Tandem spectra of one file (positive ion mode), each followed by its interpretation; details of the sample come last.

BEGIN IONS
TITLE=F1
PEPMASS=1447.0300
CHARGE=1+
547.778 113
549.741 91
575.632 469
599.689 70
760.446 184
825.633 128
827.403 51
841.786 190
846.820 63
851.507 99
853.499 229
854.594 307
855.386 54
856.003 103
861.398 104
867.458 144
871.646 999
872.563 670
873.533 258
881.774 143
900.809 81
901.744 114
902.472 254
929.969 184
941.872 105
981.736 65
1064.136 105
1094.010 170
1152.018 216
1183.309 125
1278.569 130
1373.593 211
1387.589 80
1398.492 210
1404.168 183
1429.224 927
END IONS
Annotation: Tentative composition C79H150NO17P2+. This ion alone may not settle the call. Some main peaks are unassigned, so the spectrum may be mixed. Retention 4029 s.

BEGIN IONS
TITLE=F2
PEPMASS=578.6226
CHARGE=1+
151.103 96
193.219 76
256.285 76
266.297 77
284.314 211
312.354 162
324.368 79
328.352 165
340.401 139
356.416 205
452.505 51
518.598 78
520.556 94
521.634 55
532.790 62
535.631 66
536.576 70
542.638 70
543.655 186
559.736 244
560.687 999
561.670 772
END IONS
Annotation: Tentative composition C39H80NO+. This scan alone may not settle the call. Retention 4043 s.

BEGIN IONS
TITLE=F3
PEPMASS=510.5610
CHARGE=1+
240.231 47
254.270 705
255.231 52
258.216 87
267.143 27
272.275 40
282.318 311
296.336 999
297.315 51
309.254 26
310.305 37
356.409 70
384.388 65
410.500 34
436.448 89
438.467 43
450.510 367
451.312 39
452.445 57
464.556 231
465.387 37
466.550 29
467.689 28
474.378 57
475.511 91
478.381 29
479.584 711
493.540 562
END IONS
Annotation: The ion is C34H72NO+. This scan alone may not settle the call. Retention 4060 s.

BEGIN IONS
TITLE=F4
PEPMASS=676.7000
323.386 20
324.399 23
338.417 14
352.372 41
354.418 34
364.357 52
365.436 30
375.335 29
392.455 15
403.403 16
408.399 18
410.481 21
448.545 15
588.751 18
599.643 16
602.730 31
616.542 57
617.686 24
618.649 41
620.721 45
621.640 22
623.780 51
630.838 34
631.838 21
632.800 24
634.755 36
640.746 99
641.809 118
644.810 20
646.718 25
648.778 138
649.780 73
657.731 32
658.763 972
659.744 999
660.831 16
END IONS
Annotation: Likely inorganic or metal-containing ion. (p = 0.65). Retention 4080 s.

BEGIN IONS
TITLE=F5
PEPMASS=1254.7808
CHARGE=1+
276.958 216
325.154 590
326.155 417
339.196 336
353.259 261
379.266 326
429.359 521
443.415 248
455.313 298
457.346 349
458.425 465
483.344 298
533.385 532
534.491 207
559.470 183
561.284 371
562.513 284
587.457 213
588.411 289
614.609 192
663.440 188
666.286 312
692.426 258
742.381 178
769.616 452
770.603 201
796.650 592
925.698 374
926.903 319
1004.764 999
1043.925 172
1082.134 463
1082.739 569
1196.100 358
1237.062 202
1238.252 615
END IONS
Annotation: Tentative composition C59H113N7O19P+. Retention 4022 s.

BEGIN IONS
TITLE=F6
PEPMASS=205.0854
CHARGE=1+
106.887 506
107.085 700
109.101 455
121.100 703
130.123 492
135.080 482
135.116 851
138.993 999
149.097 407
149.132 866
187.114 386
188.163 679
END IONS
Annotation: Tentative composition C12H13O3+. The call may need more than this one scan. Retention 4030 s.

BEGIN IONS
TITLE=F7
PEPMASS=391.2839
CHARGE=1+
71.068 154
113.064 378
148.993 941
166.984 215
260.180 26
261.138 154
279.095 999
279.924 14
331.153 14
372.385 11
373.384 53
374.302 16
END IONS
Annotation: The ion is C24H39O4+. This scan alone may not settle the call. Some main peaks are unassigned, so the spectrum may be mixed. Retention 4082 s.

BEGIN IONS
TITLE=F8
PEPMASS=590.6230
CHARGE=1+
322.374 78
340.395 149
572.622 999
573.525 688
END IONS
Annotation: Tentative composition C40H80NO+. Retention 4061 s.

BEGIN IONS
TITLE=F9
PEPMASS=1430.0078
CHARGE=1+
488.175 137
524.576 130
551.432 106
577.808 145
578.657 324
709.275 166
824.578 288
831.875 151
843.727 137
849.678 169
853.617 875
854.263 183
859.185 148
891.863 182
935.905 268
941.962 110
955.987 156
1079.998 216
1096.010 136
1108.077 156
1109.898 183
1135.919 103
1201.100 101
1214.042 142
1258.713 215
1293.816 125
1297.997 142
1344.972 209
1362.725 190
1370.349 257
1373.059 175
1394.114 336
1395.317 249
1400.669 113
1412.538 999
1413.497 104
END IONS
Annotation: Tentative composition C79H147O17P2+. This ion alone may not settle the call. Some main peaks are unassigned, so the spectrum may be mixed. Retention 4030 s.

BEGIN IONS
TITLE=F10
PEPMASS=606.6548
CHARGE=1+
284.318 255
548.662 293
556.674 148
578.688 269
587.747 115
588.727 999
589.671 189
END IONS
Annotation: Likely inorganic or metal-containing ion. (p = 0.65). Retention 4054 s.

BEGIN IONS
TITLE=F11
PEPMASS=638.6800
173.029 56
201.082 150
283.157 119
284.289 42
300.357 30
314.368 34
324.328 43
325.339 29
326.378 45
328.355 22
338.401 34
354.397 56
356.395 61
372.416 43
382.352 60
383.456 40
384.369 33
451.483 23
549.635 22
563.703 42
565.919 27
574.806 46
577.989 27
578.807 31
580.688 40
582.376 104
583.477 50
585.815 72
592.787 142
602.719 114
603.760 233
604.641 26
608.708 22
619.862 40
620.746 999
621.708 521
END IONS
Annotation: Tentative composition C42H88NO2+. This scan alone may not settle the call. Some main peaks are unassigned, so the spectrum may be mixed. Retention 4039 s.

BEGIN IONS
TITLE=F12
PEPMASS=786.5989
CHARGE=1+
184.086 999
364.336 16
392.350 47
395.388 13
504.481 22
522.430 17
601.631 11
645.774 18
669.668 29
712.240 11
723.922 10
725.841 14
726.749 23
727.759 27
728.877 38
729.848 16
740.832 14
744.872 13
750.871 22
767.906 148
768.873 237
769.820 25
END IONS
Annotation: Tentative composition C44H85NO8P+. This scan alone may not settle the call. (p = 0.75). Retention 4059 s.
Peaks: 392.350: C25H46NO2+

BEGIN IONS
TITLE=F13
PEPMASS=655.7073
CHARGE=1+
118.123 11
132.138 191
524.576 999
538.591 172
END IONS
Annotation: Likely inorganic or metal-containing ion. (p = 0.80). Retention 4080 s.

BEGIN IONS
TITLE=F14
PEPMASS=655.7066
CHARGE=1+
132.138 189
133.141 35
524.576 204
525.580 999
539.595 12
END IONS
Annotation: Likely inorganic or metal-containing ion. (p = 0.80). Retention 4050 s.

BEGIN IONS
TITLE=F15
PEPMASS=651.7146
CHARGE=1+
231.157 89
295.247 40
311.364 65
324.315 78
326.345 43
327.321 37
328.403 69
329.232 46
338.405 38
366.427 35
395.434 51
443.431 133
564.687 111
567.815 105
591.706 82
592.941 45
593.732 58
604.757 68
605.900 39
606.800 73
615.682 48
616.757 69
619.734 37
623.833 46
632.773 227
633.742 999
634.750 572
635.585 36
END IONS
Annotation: Likely inorganic or metal-containing ion. (p = 0.65). Retention 4032 s.

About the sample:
Species: Homo sapiens
MS platform: LTQ Orbitrap Velos
Sample: method: lipidomics, positive mode, LC-MS/MS, LTQ Orbitrap Velos; extract: MPLEx chloroform/methanol, lipid phase; treatment: mock infection; time: 48 h; material: primary human airway epithelial cells
Data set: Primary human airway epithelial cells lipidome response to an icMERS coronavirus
